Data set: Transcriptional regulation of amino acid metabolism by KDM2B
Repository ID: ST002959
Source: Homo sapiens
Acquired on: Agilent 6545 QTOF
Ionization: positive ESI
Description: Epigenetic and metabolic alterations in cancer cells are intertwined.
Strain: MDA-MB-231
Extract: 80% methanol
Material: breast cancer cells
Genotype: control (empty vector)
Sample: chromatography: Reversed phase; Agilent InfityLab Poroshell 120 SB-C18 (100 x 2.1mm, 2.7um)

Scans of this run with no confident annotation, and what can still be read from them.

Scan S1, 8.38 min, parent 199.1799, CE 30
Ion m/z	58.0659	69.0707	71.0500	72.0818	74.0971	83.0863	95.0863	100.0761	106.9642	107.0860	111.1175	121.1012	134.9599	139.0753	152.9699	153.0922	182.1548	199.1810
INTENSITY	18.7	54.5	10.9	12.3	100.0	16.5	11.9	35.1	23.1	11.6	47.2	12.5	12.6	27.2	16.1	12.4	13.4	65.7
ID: Neutral losses: NH3 to 182.1548. Fragment formulas: 111.1175 C8H15+, 74.0971 C4H12N+, 69.0707 C5H9+. Ion C11H23N2O+, likely [M+H]+ of C11H22N2O; structure open. Confidence 0.89.
Chance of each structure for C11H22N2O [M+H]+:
3-cyclohexyl-1,1-diethylurea, CCN(CC)C(=O)NC1CCCCC1, p=0.16
not listed, p=0.84

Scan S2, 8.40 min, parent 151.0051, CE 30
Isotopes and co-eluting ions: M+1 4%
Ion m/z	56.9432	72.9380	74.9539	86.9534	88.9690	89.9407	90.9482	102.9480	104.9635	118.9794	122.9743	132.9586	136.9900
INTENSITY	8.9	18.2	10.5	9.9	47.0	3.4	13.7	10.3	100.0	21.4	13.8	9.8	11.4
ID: Likely inorganic or metal-containing ion. Confidence 0.80.

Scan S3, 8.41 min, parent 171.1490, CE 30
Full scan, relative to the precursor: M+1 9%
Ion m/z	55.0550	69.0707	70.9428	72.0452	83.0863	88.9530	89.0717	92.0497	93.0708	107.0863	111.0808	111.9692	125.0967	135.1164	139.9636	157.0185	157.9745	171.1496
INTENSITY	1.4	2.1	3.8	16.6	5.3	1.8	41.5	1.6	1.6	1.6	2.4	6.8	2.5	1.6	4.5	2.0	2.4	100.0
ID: Tentatively 3-Cyclohexyl-1,1-dimethylurea, CN(C)C(=O)NC1CCCCC1 (C9H18N2O, [M+H]+). Confidence 0.63.
Chance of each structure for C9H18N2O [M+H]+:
3-Cyclohexyl-1,1-dimethylurea, CN(C)C(=O)NC1CCCCC1, p=0.63
not listed, p=0.37

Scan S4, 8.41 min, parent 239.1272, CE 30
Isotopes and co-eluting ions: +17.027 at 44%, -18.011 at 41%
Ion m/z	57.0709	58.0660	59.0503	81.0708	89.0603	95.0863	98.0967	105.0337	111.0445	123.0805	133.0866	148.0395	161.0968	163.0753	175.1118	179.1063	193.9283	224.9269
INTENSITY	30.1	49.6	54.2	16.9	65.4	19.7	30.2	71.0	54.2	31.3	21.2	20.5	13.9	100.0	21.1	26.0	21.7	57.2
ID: Neutral losses: C2H4O2 to 179.1063, CH2O2 + H2O to 175.1118. Assigned ions: 163.0753 C10H11O2+, 105.0337 C7H5O+. Ion formula probably C13H19O4+. Confidence 0.86.
Chance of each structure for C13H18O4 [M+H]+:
2-(2-hydroxypropoxy)propyl benzoate, CC(O)COC(C)COC(=O)c1ccccc1, p=0.04
2-methoxyethyl 4-propan-2-yloxybenzoate, COCCOC(=O)c1ccc(OC(C)C)cc1, p=0.03
(2,4-dihydroxy-3-methylpentyl) benzoate, CC(O)C(C)C(O)COC(=O)c1ccccc1, p=0.03
not listed, p=0.90

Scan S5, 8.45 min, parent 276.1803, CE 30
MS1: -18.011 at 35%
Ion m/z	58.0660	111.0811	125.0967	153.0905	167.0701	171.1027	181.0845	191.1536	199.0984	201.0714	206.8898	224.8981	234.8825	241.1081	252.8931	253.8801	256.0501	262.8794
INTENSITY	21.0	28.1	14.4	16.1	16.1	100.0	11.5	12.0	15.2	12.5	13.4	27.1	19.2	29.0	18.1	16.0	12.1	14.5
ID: Small ions: 171.1027 C9H15O3+, 125.0967 C8H13O+, 111.0811 C7H11O+. Ranked ion formulas (unconfirmed): C13H26NO5+ (26% of fragment height).

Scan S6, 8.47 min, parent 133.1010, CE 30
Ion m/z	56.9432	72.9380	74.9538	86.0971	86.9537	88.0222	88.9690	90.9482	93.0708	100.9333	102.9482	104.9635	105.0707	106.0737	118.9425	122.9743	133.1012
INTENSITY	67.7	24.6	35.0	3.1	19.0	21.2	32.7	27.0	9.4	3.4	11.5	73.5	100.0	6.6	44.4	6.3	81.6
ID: Likely inorganic or metal-containing ion. Confidence 0.80. The spectrum may be mixed.

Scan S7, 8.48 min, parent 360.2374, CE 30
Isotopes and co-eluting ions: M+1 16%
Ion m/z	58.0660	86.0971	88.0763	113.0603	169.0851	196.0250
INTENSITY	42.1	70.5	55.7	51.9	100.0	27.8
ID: Ion formula probably C18H34NO6+. A better scan would help confirm this. Confidence 0.83.

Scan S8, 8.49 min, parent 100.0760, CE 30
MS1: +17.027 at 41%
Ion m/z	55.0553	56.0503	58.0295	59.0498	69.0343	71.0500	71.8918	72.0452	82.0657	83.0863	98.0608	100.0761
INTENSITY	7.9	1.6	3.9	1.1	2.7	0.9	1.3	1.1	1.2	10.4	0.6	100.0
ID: Neutral losses: H2O to 82.0657, CH5N to 69.0343, C3H6 to 58.0295, CH3NO to 55.0553. Ion formula probably C5H10NO+. Confidence 0.85.

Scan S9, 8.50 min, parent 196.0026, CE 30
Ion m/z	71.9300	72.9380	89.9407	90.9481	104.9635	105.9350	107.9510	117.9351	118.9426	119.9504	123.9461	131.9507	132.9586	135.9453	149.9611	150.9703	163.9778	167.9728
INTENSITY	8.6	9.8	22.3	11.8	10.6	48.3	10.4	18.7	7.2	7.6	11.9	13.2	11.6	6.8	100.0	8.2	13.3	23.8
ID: Likely inorganic or metal-containing ion. Confidence 0.80.

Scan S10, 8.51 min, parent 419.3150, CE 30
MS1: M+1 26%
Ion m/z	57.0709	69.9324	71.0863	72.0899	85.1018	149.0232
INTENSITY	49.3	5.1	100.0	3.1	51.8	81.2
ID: Small ions: 85.1018 C6H13+, 71.0863 C5H11+.

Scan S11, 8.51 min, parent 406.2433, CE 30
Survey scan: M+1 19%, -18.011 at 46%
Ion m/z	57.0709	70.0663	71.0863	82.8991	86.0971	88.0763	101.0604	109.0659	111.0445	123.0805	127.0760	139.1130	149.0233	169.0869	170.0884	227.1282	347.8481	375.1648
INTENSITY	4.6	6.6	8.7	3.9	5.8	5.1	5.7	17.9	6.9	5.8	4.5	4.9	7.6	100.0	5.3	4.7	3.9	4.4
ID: Small ions: 169.0869 C9H13O3+, 111.0445 C6H7O2+, 71.0863 C5H11+. Ranked ion formulas (unconfirmed): C19H36NO8+ (53% of fragment height).

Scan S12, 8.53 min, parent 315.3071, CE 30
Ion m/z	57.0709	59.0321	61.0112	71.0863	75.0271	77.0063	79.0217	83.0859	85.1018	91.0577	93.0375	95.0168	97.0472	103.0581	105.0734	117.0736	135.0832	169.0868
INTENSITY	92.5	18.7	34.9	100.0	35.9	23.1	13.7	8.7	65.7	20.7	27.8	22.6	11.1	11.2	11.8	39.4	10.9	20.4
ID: Small ions: 85.1018 C6H13+, 83.0859 C6H11+, 71.0863 C5H11+.

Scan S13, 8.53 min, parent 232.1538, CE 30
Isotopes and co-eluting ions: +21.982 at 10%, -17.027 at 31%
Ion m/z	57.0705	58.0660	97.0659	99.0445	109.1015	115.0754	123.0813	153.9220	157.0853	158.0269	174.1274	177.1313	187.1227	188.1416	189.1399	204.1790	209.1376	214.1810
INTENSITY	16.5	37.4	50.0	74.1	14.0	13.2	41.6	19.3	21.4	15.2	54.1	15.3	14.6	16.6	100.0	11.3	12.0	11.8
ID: Ion formula C11H22NO4+; adduct and structure open. A better scan would help confirm this.

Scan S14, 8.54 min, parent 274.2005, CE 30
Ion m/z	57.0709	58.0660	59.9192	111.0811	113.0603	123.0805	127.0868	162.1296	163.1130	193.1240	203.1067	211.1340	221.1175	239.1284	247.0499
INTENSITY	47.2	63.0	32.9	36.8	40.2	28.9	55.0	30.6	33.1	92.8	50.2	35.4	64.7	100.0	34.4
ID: Ion formula probably C14H28NO4+. Confidence 0.63.

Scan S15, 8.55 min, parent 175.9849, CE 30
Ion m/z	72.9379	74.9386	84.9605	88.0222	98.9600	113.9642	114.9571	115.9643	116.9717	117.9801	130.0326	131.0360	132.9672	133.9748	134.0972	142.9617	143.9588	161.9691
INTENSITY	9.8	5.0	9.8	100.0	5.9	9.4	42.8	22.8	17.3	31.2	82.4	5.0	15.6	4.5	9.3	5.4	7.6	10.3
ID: Likely inorganic or metal-containing ion. A better scan would help confirm this. Confidence 0.78.

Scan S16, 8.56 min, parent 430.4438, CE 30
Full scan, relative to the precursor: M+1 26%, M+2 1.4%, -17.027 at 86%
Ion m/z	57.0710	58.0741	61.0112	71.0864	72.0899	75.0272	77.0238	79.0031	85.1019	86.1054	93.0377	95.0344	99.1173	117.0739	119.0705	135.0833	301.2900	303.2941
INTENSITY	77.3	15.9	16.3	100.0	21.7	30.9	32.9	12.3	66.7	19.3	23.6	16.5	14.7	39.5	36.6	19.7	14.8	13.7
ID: Small ions: 119.0705 C5H11O3+, 85.1019 C6H13+, 77.0238 C2H5O3+.

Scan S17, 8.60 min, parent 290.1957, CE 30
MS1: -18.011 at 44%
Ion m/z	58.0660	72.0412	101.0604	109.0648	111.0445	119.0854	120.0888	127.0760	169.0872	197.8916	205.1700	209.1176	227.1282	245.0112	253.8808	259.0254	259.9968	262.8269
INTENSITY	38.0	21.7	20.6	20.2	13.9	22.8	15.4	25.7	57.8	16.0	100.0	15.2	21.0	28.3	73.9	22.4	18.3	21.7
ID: Ion formula probably C14H28NO5+. A better scan would help confirm this. Much of the strong signal is not assigned to this ion.

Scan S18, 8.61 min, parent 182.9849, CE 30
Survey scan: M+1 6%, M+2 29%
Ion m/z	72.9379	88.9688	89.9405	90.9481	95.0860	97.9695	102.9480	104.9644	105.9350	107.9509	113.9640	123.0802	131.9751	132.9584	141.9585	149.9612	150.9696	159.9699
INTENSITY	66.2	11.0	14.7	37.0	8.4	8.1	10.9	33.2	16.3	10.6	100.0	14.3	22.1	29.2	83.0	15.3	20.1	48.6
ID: Likely inorganic or metal-containing ion. Confidence 0.80.

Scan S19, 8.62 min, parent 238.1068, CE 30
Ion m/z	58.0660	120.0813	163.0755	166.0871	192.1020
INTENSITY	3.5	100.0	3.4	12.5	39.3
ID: Neutral losses: CH2O2 to 192.1020. Ion C12H16NO4+, likely [M+H]+ of C12H15NO4; structure open. Class: Carboxylic acids and derivatives. Confidence 0.96.
Chance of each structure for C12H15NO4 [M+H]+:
N-lactoyl-phenylalanine, CC(O)C(=O)NC(Cc1ccccc1)C(=O)O, p=0.30
3-hydroxypropionyl phenylalanine, O=C(CCO)NC(Cc1ccccc1)C(=O)O, p=0.07
not listed, p=0.63

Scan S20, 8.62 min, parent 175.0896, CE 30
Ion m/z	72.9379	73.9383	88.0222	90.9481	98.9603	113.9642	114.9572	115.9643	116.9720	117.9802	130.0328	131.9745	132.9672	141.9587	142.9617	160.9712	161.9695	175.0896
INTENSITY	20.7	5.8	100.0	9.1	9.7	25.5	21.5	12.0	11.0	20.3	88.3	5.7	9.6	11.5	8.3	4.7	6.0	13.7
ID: Neutral losses: C2H7N to 130.0328. Tentatively N,N-dimethylmorpholine-4-carbothioamide, CN(C)C(=S)N1CCOCC1 (C7H14N2OS, [M+H]+). Confidence 0.54.
Chance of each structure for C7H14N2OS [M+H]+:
N,N-dimethylmorpholine-4-carbothioamide, CN(C)C(=S)N1CCOCC1, p=0.54
not listed, p=0.46

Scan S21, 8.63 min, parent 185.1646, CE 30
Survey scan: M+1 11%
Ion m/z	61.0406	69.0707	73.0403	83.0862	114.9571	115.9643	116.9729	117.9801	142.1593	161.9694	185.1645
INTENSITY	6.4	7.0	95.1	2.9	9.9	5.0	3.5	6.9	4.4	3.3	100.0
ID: Ion formula probably C10H21N2O+. Confidence 0.59.

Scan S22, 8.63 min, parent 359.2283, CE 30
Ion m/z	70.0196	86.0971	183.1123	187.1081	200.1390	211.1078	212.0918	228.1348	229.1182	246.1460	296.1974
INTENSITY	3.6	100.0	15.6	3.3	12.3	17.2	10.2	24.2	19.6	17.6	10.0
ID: Main product ions: 229.1182 C10H17N2O4+, 228.1348 C10H18N3O3+, 86.0971 C5H12N+. [M+H]+ of C16H30N4O5; a weak lead is Leu-Asn-Ile, CCC(C)C(NC(=O)C(CC(N)=O)NC(=O)C(N)CC(C)C)C(=O)O or something close to it. Confidence 0.52.
Chance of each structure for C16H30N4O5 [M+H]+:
Leu-Asn-Ile, CCC(C)C(NC(=O)C(CC(N)=O)NC(=O)C(N)CC(C)C)C(=O)O, p=0.17
Ile-Asn-Ile, CCC(C)C(N)C(=O)NC(CC(N)=O)C(=O)NC(C(=O)O)C(C)CC, p=0.12
Ile-Asn-Leu, CCC(C)C(N)C(=O)NC(CC(N)=O)C(=O)NC(CC(C)C)C(=O)O, p=0.07
Leu-Asn-Leu, CC(C)CC(N)C(=O)NC(CC(N)=O)C(=O)NC(CC(C)C)C(=O)O, p=0.06
not listed, p=0.58

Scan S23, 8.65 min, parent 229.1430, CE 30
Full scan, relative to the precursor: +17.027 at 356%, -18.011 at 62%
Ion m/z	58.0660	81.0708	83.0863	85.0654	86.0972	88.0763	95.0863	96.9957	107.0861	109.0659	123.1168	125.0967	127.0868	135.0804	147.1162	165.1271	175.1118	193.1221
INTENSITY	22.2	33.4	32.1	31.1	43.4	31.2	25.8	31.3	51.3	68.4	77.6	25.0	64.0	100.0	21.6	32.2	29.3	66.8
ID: Neutral losses: 2 H2O to 193.1221, 3 H2O to 175.1118, CH2O2 + H2O to 165.1271, C6H10O4 to 83.0863. Small ions: 107.0861 C8H11+, 86.0972 C5H12N+, 83.0863 C6H11+. Often a marker: 86.0972 (leucine or isoleucine immonium); isomers are possible.

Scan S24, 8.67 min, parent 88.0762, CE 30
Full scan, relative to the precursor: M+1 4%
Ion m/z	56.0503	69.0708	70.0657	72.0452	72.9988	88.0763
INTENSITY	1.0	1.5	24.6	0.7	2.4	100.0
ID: Neutral losses: H2O to 70.0657. Ion formula C4H10NO+; adduct and structure open. Confidence 0.92.
Chance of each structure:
Diethanolamine, OCCNCCO as [M+H-H2O]+, p=0.28
1,2-dimethylaziridin-2-ol, CN1CC1(C)O as [M+H]+, p=0.05
2-(1-Aziridinyl)ethanol, OCCN1CC1 as [M+H]+, p=0.04
not listed, p=0.63

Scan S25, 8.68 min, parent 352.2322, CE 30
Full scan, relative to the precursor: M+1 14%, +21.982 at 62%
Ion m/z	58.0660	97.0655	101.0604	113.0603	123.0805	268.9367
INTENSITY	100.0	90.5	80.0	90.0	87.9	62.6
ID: Ion formula probably C16H34NO7+. Confidence 0.74.
Chance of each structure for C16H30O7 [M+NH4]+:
C=CCOCC1COCCOCCOCCOCCOCCO1, p=0.12
not listed, p=0.88
